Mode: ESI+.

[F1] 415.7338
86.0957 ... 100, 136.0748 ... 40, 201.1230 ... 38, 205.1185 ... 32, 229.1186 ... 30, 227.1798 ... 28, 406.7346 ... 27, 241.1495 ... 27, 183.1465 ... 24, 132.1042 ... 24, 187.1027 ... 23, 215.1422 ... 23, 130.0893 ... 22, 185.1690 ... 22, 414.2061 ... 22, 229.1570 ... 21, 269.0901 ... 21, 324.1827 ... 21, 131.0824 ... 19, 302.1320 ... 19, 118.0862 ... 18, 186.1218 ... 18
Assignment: By mass alone: 118.0862 C5H12NO2+, 86.0957 C5H12N+. Possible markers: 86.0957 (leucine or isoleucine immonium). tR 3.3 min.

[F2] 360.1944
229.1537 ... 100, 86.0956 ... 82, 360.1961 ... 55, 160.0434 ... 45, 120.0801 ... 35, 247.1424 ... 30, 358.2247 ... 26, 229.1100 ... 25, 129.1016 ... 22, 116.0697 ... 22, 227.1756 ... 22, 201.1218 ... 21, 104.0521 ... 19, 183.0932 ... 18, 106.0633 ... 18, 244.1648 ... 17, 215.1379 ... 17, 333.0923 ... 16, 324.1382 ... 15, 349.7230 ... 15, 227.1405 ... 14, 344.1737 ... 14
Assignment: Best ion formula, uncertain: C16H30N3O4S+. This scan alone may not settle the call. tR 3.0 min.
Peak assignments: 86.0956 C5H12N+; 104.0521 C4H10NS+; 116.0697 C5H10NO2+; 120.0801 C8H10N+; 129.1016 C6H13N2O+; 160.0434 C6H10NO2S+; 215.1379 C10H19N2O3+; 227.1405 C14H17N3+•; 227.1756 C12H23N2O2+; 229.1537 C11H21N2O3+; 244.1648 C11H22N3O3+; 360.1961 precursor
Possible structures for C16H29N3O4S [M+H]+ (probability): Met-Pro-Ile, CCC(C)C(NC(=O)C1CCCN1C(=O)C(N)CCSC)C(=O)O 0.24; Met-Pro-Leu, CSCCC(N)C(=O)N1CCCC1C(=O)NC(CC(C)C)C(=O)O 0.05; other 0.71

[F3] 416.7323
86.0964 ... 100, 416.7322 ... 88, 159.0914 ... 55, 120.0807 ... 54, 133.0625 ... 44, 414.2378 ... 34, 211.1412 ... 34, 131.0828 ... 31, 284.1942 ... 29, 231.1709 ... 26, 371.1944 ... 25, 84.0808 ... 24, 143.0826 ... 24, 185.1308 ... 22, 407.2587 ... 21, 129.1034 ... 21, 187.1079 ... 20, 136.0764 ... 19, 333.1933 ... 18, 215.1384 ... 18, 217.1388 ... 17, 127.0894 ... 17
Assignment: By mass alone: 159.0914 C10H11N2+, 136.0764 C8H10NO+, 120.0807 C8H10N+, 86.0964 C5H12N+, 84.0808 C5H10N+. Possible markers: 159.0914 (tryptophan immonium), 136.0764 (tyrosine immonium), 120.0807 (phenylalanine immonium). tR 3.1 min.

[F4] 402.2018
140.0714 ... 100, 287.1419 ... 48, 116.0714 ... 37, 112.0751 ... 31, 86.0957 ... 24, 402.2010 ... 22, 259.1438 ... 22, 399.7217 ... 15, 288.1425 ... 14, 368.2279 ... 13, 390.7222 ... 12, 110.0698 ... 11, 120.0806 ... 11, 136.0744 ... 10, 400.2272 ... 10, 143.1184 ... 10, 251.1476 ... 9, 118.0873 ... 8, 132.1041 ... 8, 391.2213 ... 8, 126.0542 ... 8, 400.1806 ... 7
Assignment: Ion C21H28N3O5+, likely [M+H]+ of C21H27N3O5; structure open. tR 3.3 min.
Peak assignments: 86.0957 C5H12N+; 112.0751 C6H10NO+; 116.0714 C5H10NO2+; 120.0806 C8H10N+; 126.0542 C6H8NO2+; 140.0714 C7H10NO2+; 143.1184 C7H15N2O+; 259.1438 C15H19N2O2+; 287.1419 C19H17N3+•; 402.2010 precursor
Possible structures for C21H27N3O5 [M+H]+ (probability): CC(=O)N1CCCC1C(=O)NC(Cc1ccccc1)C(=O)N1CCCC1C(=O)O (in silico) 0.11; other 0.89

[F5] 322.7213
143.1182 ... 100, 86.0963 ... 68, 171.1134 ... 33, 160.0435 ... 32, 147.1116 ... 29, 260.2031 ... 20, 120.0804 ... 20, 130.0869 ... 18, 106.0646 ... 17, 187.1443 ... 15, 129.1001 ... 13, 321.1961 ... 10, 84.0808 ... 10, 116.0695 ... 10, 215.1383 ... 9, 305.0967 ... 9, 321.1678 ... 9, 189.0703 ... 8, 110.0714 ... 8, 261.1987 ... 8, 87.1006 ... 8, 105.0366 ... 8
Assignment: By mass alone: 120.0804 C8H10N+, 106.0646 C7H8N+, 86.0963 C5H12N+, 84.0808 C5H10N+. Possible markers: 120.0804 (phenylalanine immonium), 86.0963 (leucine or isoleucine immonium). tR 3.2 min.

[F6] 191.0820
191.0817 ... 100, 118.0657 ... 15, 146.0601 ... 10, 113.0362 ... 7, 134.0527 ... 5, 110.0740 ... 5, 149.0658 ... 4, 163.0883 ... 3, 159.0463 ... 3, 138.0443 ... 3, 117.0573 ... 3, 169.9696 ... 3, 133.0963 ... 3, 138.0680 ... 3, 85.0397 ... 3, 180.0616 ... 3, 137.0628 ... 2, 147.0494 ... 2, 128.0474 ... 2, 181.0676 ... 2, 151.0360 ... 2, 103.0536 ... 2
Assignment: Best ion formula, uncertain: C10H11N2O2+. This scan alone may not settle the call. tR 2.9 min.

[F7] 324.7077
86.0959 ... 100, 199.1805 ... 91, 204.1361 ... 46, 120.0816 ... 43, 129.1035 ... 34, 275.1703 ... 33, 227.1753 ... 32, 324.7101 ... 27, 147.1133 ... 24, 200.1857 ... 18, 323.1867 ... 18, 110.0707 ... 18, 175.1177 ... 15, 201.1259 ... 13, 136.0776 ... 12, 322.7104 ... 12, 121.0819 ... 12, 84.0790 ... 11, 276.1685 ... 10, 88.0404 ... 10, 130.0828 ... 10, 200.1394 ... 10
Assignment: By mass alone: 120.0816 C8H10N+, 110.0707 C5H8N3+, 86.0959 C5H12N+. Possible markers: 120.0816 (phenylalanine immonium), 110.0707 (histidine immonium), 86.0959 (leucine or isoleucine immonium). tR 2.9 min.

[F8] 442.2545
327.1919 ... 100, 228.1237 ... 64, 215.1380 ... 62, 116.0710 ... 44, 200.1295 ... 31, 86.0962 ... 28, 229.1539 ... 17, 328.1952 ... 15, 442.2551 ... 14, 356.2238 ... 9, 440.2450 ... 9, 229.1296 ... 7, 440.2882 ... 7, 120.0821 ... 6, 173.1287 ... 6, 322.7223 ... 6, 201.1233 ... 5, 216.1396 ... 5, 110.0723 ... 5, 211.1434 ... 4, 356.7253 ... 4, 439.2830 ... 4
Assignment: [M+H]+ of C21H35N3O7; a weak lead is COC(=O)CCC(=O)NC(CC(C)C)C(=O)NC(C(=O)N1CCCC1C(=O)O)C(C)C or something close to it. tR 3.3 min.
Peak assignments: 86.0962 C5H12N+; 116.0710 C5H10NO2+; 173.1287 C8H17N2O2+; 201.1233 C9H17N2O3+; 211.1434 C11H19N2O2+; 215.1380 C10H19N2O3+; 228.1237 C11H18NO4+; 229.1539 C11H21N2O3+; 327.1919 C16H27N2O5+; 442.2551 precursor
Possible structures for C21H35N3O7 [M+H]+ (probability): COC(=O)CCC(=O)NC(CC(C)C)C(=O)NC(C(=O)N1CCCC1C(=O)O)C(C)C 0.11; CC(C)CC(NC(=O)CCCC(=O)O)C(=O)NC(C(=O)N1CCCC1C(=O)O)C(C)C (in silico) 0.03; other 0.86

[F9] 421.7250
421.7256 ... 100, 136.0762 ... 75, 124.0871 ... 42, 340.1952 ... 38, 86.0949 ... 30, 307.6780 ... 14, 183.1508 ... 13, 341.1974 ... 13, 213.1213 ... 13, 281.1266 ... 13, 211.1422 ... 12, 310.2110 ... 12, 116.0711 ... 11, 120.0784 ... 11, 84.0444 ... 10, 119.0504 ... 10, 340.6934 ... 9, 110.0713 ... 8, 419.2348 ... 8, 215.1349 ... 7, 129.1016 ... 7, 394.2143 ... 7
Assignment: By mass alone: 136.0762 C8H10NO+, 116.0711 C5H10NO2+, 84.0444 C4H6NO+. Possible markers: 136.0762 (tyrosine immonium). tR 2.9 min.

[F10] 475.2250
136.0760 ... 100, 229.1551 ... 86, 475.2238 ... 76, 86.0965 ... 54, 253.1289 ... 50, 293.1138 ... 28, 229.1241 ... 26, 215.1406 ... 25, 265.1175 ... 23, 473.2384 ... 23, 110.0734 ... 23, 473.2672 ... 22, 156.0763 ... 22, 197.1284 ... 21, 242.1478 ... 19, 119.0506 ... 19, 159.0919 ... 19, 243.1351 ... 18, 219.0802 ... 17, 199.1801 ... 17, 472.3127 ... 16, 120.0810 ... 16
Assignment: Ion C20H35N4O7S+, likely [M+H]+ of C20H34N4O7S; structure open. This scan alone may not settle the call. tR 2.8 min.
Peak assignments: 86.0965 C5H12N+; 120.0810 C8H10N+; 136.0760 C8H10NO+; 156.0763 C6H10N3O2+; 159.0919 C10H11N2+; 197.1284 C10H17N2O2+; 199.1801 C11H23N2O+; 215.1406 C13H17N3+•; 229.1551 C11H21N2O3+; 243.1351 C11H19N2O4+; 265.1175 C13H17N2O4+; 293.1138 C14H17N2O5+; 475.2238 precursor

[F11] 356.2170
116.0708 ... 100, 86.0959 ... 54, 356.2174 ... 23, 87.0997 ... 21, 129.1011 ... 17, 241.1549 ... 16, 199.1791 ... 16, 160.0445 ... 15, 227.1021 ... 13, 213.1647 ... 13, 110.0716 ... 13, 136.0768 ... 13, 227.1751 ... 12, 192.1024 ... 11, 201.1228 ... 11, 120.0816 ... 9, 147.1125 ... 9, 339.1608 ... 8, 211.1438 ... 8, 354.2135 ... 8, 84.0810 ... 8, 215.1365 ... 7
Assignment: Ion C17H30N3O5+, likely [M+H]+ of C17H29N3O5; structure open. This scan alone may not settle the call. tR 3.1 min.
Peak assignments: 84.0810 C5H10N+; 86.0959 C5H12N+; 110.0716 C5H8N3+; 116.0708 C5H10NO2+; 120.0816 C8H10N+; 147.1125 C6H15N2O2+; 192.1024 C11H14NO2+; 201.1228 C9H17N2O3+; 211.1438 C11H19N2O2+; 213.1647 C16H21+; 227.1021 C10H15N2O4+; 227.1751 C12H23N2O2+; 241.1549 C12H21N2O3+; 356.2174 precursor
Possible structures for C17H29N3O5 [M+H]+ (probability): CCCNC1OC1C(=O)NC(C(=O)N1CCCC1C(=O)O)C(C)CC 0.11; CCCNC(=O)C1OC1NC(C(=O)N1CCCC1C(=O)O)C(C)CC 0.04; other 0.85

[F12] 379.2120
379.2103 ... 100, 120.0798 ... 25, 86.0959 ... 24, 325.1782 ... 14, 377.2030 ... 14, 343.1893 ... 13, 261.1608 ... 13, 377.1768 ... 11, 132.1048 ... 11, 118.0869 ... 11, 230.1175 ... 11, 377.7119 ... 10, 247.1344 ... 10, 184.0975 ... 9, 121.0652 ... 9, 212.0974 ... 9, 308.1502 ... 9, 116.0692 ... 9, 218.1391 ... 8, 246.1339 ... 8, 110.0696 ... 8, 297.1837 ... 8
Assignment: By mass alone: 121.0652 C8H9O+, 120.0798 C8H10N+, 118.0869 C5H12NO2+, 86.0959 C5H12N+. Possible markers: 120.0798 (phenylalanine immonium), 86.0959 (leucine or isoleucine immonium). tR 3.3 min.

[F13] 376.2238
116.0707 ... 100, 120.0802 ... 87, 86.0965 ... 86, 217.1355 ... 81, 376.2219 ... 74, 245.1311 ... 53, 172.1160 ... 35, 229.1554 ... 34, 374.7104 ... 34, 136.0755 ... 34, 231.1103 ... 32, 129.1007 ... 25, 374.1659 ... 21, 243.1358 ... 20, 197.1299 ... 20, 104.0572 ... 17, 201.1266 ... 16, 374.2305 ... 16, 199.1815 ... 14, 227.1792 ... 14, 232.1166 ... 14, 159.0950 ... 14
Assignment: Best ion formula, uncertain: C20H30N3O4+. tR 3.0 min.
Peak assignments: 86.0965 C5H12N+; 116.0707 C5H10NO2+; 120.0802 C8H10N+; 136.0755 C8H10NO+; 199.1815 C11H23N2O+; 201.1266 C14H17O+; 227.1792 C17H23+; 229.1554 C11H21N2O3+; 243.1358 C14H17N3O+•; 245.1311 C19H17+; 376.2219 precursor
Possible structures for C20H29N3O4 [M+H]+ (probability): Phe-Pro-Ile, CCC(C)C(NC(=O)C1CCCN1C(=O)C(N)Cc1ccccc1)C(=O)O 0.15; Leu-Phe-Pro, CC(C)CC(N)C(=O)NC(Cc1ccccc1)C(=O)N1CCCC1C(=O)O 0.09; Ile-Phe-Pro, CCC(C)C(N)C(=O)NC(Cc1ccccc1)C(=O)N1CCCC1C(=O)O 0.07; Phe-Leu-Pro, CC(C)CC(NC(=O)C(N)Cc1ccccc1)C(=O)N1CCCC1C(=O)O 0.05; other 0.64

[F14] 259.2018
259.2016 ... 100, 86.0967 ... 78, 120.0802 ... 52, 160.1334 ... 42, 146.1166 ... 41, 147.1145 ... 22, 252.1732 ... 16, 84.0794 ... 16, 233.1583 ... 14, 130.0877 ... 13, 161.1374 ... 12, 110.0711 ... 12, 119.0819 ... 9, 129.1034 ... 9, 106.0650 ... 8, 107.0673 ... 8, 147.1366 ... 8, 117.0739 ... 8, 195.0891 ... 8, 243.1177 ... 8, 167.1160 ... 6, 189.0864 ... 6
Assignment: Ion C13H27N2O3+, likely [M+H]+ of C13H26N2O3; structure open. Likely class: Carboxylic acids and derivatives. tR 3.1 min.
Peak assignments: 86.0967 C5H12N+; 106.0650 C7H8N+; 119.0819 C4H11N2O2+; 120.0802 C8H10N+; 146.1166 C7H16NO2+; 160.1334 C8H18NO2+ loss of C5H9NO; 259.2016 precursor

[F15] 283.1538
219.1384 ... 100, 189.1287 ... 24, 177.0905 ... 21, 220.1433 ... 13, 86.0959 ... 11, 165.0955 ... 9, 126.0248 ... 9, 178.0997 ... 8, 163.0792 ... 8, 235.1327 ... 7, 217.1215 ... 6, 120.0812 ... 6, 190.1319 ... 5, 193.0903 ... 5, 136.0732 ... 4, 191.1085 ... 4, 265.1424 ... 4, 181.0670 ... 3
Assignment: Neutral losses: CH2O2 + H2O to 219.1384. By mass alone: 120.0812 C8H10N+, 86.0959 C5H12N+. tR 3.2 min.

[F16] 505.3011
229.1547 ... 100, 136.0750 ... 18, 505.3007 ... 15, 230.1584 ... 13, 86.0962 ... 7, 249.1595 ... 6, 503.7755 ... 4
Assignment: [M+H]+ of C26H40N4O6; a weak lead is CCC(C)C(NC(=O)C1CCCN1C(=O)C(NC(=O)C(N)Cc1ccc(O)cc1)C(C)CC)C(=O)O or something close to it. tR 3.0 min.
Peak assignments: 86.0962 C5H12N+; 136.0750 C8H10NO+; 229.1547 C11H21N2O3+; 249.1595 C14H21N2O2+; 505.3007 precursor
Possible structures for C26H40N4O6 [M+H]+ (probability): CCC(C)C(NC(=O)C1CCCN1C(=O)C(NC(=O)C(N)Cc1ccc(O)cc1)C(C)CC)C(=O)O 0.38; CCC(C)C(NC(=O)C1CCCN1C(=O)C(CC(C)C)NC(=O)C(N)Cc1ccc(O)cc1)C(=O)O (in silico) 0.03; CCC(C)C(NC(=O)C(N)Cc1ccc(O)cc1)C(=O)N1CCCC1C(=O)NC(CC(C)C)C(=O)O (in silico) 0.03; other 0.56

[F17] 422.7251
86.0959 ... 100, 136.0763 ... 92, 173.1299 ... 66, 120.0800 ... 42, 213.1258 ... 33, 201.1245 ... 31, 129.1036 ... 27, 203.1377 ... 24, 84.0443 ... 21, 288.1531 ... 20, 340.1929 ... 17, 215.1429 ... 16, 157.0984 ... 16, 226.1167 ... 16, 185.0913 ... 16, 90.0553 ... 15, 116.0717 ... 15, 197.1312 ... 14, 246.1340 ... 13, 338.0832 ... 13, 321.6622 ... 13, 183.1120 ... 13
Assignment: By mass alone: 136.0763 C8H10NO+, 120.0800 C8H10N+, 90.0553 C3H8NO2+, 86.0959 C5H12N+, 84.0443 C4H6NO+. Possible markers: 136.0763 (tyrosine immonium), 120.0800 (phenylalanine immonium), 86.0959 (leucine or isoleucine immonium). tR 2.8 min.

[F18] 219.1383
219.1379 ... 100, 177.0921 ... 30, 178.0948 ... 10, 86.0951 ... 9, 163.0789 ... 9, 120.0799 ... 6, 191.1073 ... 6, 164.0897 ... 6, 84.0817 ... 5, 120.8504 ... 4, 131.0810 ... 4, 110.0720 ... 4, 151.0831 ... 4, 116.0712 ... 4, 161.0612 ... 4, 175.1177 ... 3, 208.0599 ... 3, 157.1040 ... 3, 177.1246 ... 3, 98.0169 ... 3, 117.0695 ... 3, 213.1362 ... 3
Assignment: Neutral losses: C2H4 to 191.1073, C3H6 to 177.0921. By mass alone: 117.0695 C9H9+, 84.0817 C5H10N+. Possible markers: 84.0817 (lysine or pipecolate immonium). tR 3.2 min.

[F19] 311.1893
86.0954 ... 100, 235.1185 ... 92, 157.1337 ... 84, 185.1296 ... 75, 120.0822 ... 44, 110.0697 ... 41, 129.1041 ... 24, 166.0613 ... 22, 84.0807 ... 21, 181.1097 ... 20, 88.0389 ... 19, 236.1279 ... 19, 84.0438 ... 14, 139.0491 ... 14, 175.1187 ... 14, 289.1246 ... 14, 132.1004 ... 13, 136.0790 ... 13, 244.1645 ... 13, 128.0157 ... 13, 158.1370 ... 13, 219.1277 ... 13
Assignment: By mass alone: 157.1337 C8H17N2O+, 88.0389 C3H6NO2+, 84.0807 C5H10N+, 84.0438 C4H6NO+. Possible markers: 84.0807 (lysine or pipecolate immonium). tR 2.9 min.

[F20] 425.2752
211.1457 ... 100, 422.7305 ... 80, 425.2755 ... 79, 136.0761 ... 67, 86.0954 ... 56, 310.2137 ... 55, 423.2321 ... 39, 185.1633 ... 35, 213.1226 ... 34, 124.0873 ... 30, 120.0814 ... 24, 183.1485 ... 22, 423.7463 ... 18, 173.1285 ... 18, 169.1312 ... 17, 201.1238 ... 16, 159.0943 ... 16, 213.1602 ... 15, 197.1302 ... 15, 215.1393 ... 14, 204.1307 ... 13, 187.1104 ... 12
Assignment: Best ion formula, uncertain: C21H37N4O5+. This scan alone may not settle the call. tR 2.9 min.

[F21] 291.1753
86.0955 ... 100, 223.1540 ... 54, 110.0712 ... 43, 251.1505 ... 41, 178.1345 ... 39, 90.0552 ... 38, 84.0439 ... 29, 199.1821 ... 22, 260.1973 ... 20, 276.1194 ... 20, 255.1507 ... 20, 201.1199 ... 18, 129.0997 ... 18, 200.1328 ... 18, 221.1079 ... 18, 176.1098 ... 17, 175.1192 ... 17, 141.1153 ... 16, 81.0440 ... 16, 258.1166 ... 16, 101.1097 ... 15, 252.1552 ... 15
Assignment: By mass alone: 90.0552 C3H8NO2+, 86.0955 C5H12N+, 84.0439 C4H6NO+, 81.0440 C4H5N2+. Possible markers: 86.0955 (leucine or isoleucine immonium), 84.0439 (glutamate or glutamine fragment). tR 2.8 min.

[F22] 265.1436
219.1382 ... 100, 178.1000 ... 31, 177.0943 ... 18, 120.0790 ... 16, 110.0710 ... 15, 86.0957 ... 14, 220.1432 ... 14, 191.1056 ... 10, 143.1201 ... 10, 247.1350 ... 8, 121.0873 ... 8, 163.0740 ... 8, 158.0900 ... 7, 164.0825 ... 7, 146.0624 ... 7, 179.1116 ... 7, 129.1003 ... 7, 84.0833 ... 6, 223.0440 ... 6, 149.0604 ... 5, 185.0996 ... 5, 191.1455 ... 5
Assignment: Neutral losses: CH2O2 to 219.1382. By mass alone: 110.0710 C5H8N3+, 86.0957 C5H12N+. Possible markers: 110.0710 (histidine immonium). tR 3.2 min.

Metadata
Sample origin: Mus musculus
MS platform: maXis
Treatment: high-fat diet
Strain: C57Bl/6
Extract: ethanol-water (9:1)
Material: feces
Method: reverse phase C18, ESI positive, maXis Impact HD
Time: 11 months
Antibiotics: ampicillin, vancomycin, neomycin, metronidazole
Health: NASH, obesity, HCC, ABX
Data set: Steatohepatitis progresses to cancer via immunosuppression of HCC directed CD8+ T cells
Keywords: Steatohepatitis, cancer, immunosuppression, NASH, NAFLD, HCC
